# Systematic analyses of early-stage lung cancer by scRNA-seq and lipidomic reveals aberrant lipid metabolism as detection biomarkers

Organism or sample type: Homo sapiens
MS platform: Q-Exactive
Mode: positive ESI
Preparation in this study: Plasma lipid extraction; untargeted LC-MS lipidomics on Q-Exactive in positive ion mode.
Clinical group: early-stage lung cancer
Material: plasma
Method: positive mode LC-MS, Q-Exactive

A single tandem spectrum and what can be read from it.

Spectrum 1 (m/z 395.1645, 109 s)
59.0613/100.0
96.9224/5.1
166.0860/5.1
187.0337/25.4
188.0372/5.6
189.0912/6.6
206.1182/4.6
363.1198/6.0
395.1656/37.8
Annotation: Fragments with one fitting formula: 59.0613 C2H7N2+. Ranked ion formulas (unconfirmed): C19H27N2O5S+, score 0.16.
